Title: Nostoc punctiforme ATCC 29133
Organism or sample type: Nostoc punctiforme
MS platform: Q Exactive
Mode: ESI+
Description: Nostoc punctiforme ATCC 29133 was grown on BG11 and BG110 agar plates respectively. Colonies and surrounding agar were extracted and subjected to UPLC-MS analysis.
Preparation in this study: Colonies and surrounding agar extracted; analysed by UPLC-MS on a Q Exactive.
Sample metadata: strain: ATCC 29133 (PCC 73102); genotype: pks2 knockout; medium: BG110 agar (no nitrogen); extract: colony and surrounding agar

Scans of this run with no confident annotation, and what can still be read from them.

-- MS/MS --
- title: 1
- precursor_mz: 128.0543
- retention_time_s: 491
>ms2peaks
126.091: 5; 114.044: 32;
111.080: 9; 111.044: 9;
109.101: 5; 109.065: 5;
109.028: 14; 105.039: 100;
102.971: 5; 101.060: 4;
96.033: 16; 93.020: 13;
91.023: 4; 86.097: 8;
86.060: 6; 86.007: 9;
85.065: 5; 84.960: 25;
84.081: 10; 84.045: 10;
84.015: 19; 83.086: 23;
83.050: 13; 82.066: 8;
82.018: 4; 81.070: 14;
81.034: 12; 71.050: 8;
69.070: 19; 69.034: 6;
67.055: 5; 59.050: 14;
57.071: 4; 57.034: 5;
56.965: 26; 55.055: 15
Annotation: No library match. No confident formula. Small ions: 82.066 C5H8N+, 81.070 C6H9+, 69.070 C5H9+, 59.050 C3H7O+, 55.055 C4H7+.

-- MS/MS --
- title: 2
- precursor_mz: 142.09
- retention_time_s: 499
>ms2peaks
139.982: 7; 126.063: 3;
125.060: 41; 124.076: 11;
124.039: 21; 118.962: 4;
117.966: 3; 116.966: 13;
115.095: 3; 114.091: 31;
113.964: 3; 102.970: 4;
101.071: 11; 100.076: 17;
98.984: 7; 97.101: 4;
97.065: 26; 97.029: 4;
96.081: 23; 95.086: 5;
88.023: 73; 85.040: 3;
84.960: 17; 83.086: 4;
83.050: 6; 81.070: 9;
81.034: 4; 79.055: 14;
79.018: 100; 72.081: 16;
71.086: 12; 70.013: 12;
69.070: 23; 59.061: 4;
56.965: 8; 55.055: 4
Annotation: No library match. No confident formula.

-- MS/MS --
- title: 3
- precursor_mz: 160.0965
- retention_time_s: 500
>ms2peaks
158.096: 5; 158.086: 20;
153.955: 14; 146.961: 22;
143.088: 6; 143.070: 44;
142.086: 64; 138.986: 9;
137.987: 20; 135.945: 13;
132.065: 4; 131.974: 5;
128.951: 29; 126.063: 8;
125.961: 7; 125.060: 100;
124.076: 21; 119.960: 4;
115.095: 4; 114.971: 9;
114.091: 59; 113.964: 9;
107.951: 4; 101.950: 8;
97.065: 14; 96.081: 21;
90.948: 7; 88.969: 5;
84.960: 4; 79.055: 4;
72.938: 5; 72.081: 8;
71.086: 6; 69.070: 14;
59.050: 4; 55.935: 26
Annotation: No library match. No confident formula. Small ions: 114.091 C6H12NO+, 97.065 C6H9O+, 96.081 C6H10N+, 72.081 C4H10N+, 71.086 C5H11+, 69.070 C5H9+.

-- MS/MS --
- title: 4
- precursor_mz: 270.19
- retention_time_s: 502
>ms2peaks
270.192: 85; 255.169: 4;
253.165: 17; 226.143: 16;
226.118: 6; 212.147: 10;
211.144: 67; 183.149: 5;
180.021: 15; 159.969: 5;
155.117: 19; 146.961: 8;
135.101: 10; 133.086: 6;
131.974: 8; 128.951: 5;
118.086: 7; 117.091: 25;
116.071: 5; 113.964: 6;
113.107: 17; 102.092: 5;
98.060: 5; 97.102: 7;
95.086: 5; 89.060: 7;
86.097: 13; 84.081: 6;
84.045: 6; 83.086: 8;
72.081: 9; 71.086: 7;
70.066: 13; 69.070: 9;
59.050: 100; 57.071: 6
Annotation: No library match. No confident formula. Small ions: 113.107 C6H13N2+, 97.102 C7H13+, 86.097 C5H12N+, 84.081 C5H10N+, 84.045 C4H6NO+, 83.086 C6H11+, 72.081 C4H10N+, 71.086 C5H11+, 70.066 C4H8N+, 69.070 C5H9+, 59.050 C3H7O+, 57.071 C4H9+.

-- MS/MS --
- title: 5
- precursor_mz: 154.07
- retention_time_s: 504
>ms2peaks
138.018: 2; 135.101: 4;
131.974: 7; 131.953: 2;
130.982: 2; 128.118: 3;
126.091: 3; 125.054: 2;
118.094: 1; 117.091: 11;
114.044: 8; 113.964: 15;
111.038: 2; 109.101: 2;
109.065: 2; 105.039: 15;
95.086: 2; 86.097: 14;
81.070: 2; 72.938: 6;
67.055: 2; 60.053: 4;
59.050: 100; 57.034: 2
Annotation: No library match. No confident formula.

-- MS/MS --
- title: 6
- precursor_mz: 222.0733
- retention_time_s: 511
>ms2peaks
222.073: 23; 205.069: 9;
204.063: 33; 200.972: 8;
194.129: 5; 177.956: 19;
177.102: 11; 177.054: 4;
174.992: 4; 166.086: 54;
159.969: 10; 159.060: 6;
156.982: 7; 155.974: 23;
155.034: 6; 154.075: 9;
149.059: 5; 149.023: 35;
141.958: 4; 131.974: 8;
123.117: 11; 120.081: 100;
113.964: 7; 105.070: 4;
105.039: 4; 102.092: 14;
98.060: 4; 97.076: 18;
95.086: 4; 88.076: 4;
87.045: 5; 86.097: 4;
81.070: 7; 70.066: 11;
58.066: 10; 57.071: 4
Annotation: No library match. No confident formula. Small ions: 120.081 C8H10N+, 102.092 C5H12NO+, 81.070 C6H9+, 70.066 C4H8N+, 58.066 C3H8N+.

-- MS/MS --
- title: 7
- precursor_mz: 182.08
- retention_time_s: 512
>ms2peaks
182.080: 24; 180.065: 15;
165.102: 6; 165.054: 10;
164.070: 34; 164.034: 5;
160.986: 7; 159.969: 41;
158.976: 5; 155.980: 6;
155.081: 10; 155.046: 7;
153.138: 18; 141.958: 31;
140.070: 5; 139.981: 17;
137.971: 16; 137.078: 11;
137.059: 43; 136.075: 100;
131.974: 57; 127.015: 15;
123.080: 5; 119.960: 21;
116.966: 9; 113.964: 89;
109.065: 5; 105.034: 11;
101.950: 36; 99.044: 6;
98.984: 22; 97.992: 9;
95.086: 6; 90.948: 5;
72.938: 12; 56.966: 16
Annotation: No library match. No confident formula. Small ions: 109.065 C7H9O+, 99.044 C5H7O2+, 95.086 C7H11+.

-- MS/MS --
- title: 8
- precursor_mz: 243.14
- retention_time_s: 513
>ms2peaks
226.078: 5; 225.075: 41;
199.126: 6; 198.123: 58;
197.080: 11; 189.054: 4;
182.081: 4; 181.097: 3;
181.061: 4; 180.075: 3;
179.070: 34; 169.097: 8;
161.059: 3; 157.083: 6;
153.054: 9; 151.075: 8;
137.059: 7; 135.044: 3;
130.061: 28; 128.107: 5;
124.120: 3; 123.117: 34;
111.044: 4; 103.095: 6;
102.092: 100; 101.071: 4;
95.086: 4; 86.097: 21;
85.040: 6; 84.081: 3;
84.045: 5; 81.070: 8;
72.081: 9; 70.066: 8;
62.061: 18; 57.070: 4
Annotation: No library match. No confident formula. Small ions: 123.117 C9H15+, 81.070 C6H9+.

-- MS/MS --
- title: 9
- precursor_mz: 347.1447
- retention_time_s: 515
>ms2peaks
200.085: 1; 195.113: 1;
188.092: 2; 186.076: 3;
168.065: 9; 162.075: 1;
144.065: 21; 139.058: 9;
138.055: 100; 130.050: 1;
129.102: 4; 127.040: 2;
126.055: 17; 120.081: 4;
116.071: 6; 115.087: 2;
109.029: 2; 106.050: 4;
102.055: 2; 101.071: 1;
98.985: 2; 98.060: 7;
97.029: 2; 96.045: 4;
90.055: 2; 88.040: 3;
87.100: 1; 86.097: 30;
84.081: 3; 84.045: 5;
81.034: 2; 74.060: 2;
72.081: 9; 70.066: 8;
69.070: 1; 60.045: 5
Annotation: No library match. No confident formula. Small ions: 126.055 C6H8NO2+, 116.071 C5H10NO2+, 98.060 C5H8NO+, 86.097 C5H12N+, 84.045 C4H6NO+, 72.081 C4H10N+, 70.066 C4H8N+.

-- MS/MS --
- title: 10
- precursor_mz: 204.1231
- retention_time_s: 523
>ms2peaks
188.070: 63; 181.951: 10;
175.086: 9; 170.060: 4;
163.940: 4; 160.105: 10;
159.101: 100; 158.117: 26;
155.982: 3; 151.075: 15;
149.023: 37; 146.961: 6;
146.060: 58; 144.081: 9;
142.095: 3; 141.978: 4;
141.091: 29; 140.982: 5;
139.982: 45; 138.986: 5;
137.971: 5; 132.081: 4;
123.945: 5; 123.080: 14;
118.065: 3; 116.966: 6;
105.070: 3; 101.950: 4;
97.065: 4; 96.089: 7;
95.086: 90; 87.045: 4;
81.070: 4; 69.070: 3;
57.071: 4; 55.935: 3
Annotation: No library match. No confident formula. Small ions: 95.086 C7H11+.

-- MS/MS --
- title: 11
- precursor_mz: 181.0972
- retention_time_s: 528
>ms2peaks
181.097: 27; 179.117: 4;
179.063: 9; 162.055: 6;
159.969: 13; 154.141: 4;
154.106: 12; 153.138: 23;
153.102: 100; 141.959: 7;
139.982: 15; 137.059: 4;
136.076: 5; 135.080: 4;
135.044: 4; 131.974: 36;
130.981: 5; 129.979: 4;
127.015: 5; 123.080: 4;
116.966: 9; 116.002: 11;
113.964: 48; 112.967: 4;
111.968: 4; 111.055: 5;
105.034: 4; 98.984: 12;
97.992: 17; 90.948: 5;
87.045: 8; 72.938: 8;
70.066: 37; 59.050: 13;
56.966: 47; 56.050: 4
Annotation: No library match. No confident formula. Small ions: 111.055 C5H7N2O+, 87.045 C4H7O2+, 70.066 C4H8N+, 59.050 C3H7O+.

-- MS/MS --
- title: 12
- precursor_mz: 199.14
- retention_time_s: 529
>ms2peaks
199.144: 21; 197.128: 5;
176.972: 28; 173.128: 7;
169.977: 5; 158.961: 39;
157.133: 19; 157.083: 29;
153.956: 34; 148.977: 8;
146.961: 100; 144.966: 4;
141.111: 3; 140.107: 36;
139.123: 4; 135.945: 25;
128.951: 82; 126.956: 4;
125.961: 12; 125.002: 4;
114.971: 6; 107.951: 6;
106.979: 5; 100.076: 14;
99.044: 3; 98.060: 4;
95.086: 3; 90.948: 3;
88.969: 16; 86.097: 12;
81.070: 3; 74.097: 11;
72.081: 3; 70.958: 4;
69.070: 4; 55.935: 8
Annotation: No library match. No confident formula.

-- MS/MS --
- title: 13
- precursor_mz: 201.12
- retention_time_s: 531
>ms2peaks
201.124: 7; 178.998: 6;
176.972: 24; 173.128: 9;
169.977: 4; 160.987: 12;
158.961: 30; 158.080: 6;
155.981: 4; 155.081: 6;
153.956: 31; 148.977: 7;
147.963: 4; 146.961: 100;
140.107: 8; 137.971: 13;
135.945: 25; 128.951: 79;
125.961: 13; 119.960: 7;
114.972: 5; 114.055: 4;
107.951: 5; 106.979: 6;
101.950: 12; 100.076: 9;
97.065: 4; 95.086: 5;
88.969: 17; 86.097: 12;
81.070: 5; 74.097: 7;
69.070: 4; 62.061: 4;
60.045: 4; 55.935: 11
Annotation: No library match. No confident formula. Small ions: 86.097 C5H12N+, 74.097 C4H12N+.

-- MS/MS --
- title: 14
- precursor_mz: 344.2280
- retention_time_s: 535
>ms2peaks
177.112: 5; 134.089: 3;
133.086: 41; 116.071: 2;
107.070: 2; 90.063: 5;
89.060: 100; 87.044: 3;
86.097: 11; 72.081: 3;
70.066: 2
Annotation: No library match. No confident formula. Small ions: 89.060 C4H9O2+, 86.097 C5H12N+.

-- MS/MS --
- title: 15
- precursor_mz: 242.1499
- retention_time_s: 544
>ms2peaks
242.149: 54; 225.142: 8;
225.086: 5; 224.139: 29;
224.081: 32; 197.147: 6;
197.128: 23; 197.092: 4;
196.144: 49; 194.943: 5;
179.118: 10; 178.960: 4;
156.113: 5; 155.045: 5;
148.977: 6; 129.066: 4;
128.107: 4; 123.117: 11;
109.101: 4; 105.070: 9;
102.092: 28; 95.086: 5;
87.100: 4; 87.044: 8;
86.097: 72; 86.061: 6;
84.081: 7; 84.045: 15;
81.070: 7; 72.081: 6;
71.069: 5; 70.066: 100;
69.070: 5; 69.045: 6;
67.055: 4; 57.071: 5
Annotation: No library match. No confident formula. Small ions: 123.117 C9H15+, 105.070 C8H9+, 102.092 C5H12NO+, 87.044 C4H7O2+, 86.097 C5H12N+, 86.061 C4H8NO+, 84.081 C5H10N+, 84.045 C4H6NO+, 81.070 C6H9+, 72.081 C4H10N+, 70.066 C4H8N+, 69.070 C5H9+, 69.045 C3H5N2+.
